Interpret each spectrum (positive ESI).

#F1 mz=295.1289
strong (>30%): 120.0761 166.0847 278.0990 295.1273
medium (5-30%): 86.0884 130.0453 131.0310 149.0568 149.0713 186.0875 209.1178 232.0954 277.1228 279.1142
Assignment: Tentatively Glutamylphenylalanine, NC(CCC(=O)NC(Cc1ccccc1)C(=O)O)C(=O)O (C14H18N2O5, [M+H]+). Estimated probability 0.58. Retention 121 s.
Peaks: 149.0713 C8H9N2O+; 166.0847 C9H12NO2+; 209.1178 C12H17O3+ loss of C2H2N2O2; 232.0954 C13H14NO3+ loss of CH5NO2; 278.0990 C14H16NO5+ loss of NH3; 295.1273 precursor
Possible structures for C14H18N2O5 [M+H]+ (probability): Glutamylphenylalanine, NC(CCC(=O)NC(Cc1ccccc1)C(=O)O)C(=O)O 58%; not listed 42%

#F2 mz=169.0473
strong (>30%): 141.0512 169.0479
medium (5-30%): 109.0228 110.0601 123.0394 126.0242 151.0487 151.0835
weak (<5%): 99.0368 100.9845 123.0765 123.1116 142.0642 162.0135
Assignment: Best ion formula, uncertain: C6H10NaO4+. A better scan would help confirm this. Retention 123 s.

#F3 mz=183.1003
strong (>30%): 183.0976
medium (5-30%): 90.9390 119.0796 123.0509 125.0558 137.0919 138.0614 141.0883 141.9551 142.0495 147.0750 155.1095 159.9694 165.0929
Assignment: Neutral losses: C2H2O to 141.0883. No formula scored well. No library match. Retention 124 s.

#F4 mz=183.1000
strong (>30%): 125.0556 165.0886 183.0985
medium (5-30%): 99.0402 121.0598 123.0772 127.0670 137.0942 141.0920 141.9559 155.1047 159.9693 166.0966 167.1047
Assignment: Neutral losses: H2O to 165.0886, CO to 155.1047, CH2O2 to 137.0942, C2H4O2 to 123.0772. By mass alone: 141.0920 C8H13O2+. No formula scored well. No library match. Retention 124 s.

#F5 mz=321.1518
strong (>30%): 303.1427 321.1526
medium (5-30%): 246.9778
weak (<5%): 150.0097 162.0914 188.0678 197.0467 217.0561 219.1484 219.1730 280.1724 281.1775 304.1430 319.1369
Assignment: No formula scored well. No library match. Retention 124 s.

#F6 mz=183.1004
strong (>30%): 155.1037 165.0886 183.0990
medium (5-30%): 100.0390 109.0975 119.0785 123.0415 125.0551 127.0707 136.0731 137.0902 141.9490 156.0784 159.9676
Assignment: Best ion formula, uncertain: C10H15O3+. Retention 125 s.

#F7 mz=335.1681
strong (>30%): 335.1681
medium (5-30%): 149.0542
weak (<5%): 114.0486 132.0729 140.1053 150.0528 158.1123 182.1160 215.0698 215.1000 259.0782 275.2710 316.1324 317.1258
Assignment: Composition C13H28NaO8+; not identified further. Another ion of the same compound would help confirm this. Retention 126 s.

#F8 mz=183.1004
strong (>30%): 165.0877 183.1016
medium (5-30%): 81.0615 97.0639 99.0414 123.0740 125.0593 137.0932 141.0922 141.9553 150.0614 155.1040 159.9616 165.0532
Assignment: Best ion formula, uncertain: C10H15O3+. Retention 126 s.

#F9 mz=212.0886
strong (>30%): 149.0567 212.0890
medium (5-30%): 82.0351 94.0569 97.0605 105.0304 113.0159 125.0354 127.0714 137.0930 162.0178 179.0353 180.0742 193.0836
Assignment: Likely formula C8H15NO4 ([M+Na]+, ion C8H15NNaO4+). Another ion of the same compound would help confirm this. Estimated probability 0.87. Retention 127 s.
Peaks: 97.0605 C4H10NaO+; 105.0304 C5H6NaO+; 127.0714 C5H12NaO2+ loss of C3H3NO2; 137.0930 C7H14NaO+ loss of CHNO3; 149.0567 C7H10NaO2+ loss of CH5NO2; 212.0890 precursor

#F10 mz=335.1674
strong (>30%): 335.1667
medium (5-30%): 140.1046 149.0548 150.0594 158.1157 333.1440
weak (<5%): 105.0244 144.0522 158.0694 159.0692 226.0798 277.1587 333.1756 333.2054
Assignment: Composition C13H28NaO8+; not identified further. Another ion of the same compound would help confirm this. Retention 127 s.

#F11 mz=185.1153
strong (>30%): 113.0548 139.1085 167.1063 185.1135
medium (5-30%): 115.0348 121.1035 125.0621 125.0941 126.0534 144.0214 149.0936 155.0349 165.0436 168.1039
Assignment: Neutral losses: 2 H2O to 149.0936, CH2O2 to 139.1085, C2H4O2 to 125.0941. No formula scored well. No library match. Retention 128 s.

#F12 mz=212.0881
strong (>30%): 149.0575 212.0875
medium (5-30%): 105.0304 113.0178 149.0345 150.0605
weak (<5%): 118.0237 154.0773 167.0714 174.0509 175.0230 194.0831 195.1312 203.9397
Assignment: Best ion formula, uncertain: C8H15NNaO4+. Another ion of the same compound would help confirm this. Estimated probability 0.73. Retention 128 s.
Peaks: 105.0304 C5H6NaO+; 149.0575 C7H10NaO2+ loss of CH5NO2; 212.0875 precursor

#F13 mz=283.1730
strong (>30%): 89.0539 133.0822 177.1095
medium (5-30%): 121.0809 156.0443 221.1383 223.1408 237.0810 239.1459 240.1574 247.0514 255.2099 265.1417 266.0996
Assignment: Composition C12H27O7+; not identified further. A better scan would help confirm this. Retention 129 s.

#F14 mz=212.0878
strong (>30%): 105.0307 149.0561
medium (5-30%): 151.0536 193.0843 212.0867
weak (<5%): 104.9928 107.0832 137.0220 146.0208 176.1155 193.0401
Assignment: Likely formula C8H15NO4 ([M+Na]+, ion C8H15NNaO4+). Another ion of the same compound would help confirm this. Estimated probability 0.78. Retention 130 s.
Peaks: 105.0307 C5H6NaO+; 137.0220 C5H6NaO3+ loss of C3H9NO; 149.0561 C7H10NaO2+ loss of CH5NO2; 212.0867 precursor

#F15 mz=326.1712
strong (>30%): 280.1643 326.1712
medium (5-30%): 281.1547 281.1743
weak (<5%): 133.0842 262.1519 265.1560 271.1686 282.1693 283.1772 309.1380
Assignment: Likely formula C15H23N3O5 ([M+H]+, ion C15H24N3O5+). A better scan would help confirm this. Estimated probability 0.76. Retention 130 s.
Peaks: 262.1519 C14H20N3O2+ loss of CH2O2 + H2O; 265.1560 C14H21N2O3+ loss of CH3NO2; 280.1643 C14H22N3O3+ loss of CH2O2; 326.1712 precursor
Possible structures for C15H23N3O5 [M+H]+ (probability): O=C(O)CCCCCCCC(=O)NC(Cc1cnc[nH]1)C(=O)O (in silico) 14%; not listed 86%

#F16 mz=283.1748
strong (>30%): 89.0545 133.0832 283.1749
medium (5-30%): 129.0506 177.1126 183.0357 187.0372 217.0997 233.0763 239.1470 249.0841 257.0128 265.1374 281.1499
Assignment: Composition C12H27O7+; not identified further. Some main peaks are unassigned, so the spectrum may be mixed. Retention 131 s.

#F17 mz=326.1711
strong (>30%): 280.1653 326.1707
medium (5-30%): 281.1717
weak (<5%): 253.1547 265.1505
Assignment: Likely formula C15H23N3O5 ([M+H]+, ion C15H24N3O5+). Estimated probability 0.77. Retention 131 s.
Peaks: 253.1547 C13H21N2O3+ loss of C2H3NO2; 280.1653 C14H22N3O3+ loss of CH2O2; 326.1707 precursor
Possible structures for C15H23N3O5 [M+H]+ (probability): O=C(O)CCCCCCCC(=O)NC(Cc1cnc[nH]1)C(=O)O (in silico) 20%; not listed 80%

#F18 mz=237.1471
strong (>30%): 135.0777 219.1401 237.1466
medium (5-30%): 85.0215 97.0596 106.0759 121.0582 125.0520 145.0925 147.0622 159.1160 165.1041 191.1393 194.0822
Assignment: Best ion formula, uncertain: C14H21O3+. A better scan would help confirm this. Retention 132 s.

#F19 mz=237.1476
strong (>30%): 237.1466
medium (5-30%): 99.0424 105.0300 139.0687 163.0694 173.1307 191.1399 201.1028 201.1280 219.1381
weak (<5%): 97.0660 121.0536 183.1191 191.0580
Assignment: Best ion formula, uncertain: C14H21O3+. Retention 133 s.

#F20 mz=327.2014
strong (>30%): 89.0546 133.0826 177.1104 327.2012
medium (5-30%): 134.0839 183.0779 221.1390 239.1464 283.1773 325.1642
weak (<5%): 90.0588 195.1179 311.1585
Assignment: Composition C14H31O8+; not identified further. A better scan would help confirm this. Retention 137 s.

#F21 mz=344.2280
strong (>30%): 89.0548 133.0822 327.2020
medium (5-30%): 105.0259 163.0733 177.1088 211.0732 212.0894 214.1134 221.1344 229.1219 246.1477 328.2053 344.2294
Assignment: Best ion formula, uncertain: C14H34NO8+. Another ion of the same compound would help confirm this. Some main peaks are unassigned, so the spectrum may be mixed. Retention 137 s.

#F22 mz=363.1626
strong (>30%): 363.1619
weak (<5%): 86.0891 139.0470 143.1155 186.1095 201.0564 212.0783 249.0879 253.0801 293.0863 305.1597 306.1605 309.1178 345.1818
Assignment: Best ion formula, uncertain: C16H27O9+. A better scan would help confirm this. Retention 138 s.

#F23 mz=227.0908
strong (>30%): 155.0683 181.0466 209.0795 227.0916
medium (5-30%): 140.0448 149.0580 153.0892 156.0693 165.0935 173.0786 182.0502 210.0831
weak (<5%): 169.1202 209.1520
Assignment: Likely formula C11H14O5 ([M+H]+, ion C11H15O5+). Estimated probability 0.97. Retention 141 s.
Peaks: 149.0580 C9H9O2+ loss of C2H6O3; 153.0892 C9H13O2+ loss of C2H2O3; 155.0683 C8H11O3+ loss of C3H4O2; 173.0786 C8H13O4+ loss of C3H2O; 209.0795 C11H13O4+ loss of H2O; 227.0916 precursor
Possible structures for C11H14O5 [M+H]+ (probability): COc1cc(C(=O)CCO)cc(OC)c1O 33%; 3-hydroxy-1-(2-hydroxy-4,5-dimethoxyphenyl)propan-1-one, COc1cc(O)c(C(=O)CCO)cc1OC 15%; 3-hydroxy-1-(3-hydroxy-4,5-dimethoxyphenyl)propan-1-one, COc1cc(C(=O)CCO)cc(O)c1OC 6%; 3-hydroxy-1-(2-hydroxy-4,6-dimethoxyphenyl)propan-1-one, COc1cc(O)c(C(=O)CCO)c(OC)c1 3%; not listed 43%

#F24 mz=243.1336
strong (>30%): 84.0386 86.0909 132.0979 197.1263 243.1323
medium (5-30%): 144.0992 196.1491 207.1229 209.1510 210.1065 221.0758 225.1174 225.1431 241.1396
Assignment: Best ion formula, uncertain: C11H19N2O4+. Some main peaks are unassigned, so the spectrum may be mixed. Retention 142 s.

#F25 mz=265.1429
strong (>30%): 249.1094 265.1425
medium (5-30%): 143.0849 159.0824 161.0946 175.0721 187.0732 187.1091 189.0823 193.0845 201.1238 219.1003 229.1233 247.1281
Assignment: Best ion formula, uncertain: C15H21O4+. Estimated probability 0.82. Retention 144 s.
Peaks: 143.0849 C11H11+; 161.0946 C11H13O+; 187.0732 C12H11O2+ loss of C3H10O2; 187.1091 C13H15O+ loss of C2H6O3; 193.0845 C11H13O3+ loss of C4H8O; 219.1003 C13H15O3+ loss of C2H6O; 229.1233 C15H17O2+ loss of 2 H2O; 249.1094 C14H17O4+ loss of CH4; 265.1425 precursor

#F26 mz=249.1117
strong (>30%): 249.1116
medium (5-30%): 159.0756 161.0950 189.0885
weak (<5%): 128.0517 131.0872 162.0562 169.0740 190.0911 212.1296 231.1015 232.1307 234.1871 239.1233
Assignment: Best ion formula, uncertain: C14H17O4+. Retention 145 s.

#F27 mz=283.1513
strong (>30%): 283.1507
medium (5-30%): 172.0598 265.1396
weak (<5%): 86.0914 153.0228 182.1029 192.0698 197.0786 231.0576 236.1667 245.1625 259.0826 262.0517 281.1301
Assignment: Best ion formula, uncertain: C15H23O5+. A better scan would help confirm this. Retention 145 s.

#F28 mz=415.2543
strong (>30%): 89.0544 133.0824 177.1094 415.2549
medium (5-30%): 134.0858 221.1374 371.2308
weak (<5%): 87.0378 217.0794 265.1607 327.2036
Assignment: Composition C18H39O10+; not identified further. A better scan would help confirm this. Some main peaks are unassigned, so the spectrum may be mixed. Retention 146 s.

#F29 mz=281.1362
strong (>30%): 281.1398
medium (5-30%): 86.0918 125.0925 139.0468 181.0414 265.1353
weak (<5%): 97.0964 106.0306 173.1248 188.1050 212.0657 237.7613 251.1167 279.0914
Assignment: Best ion formula, uncertain: C15H21O5+. A better scan would help confirm this. Retention 147 s.

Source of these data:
Species: Homo sapiens
Instrument: maXis
Clinical group: healthy
Material: skin
Project: DrugMetabolism
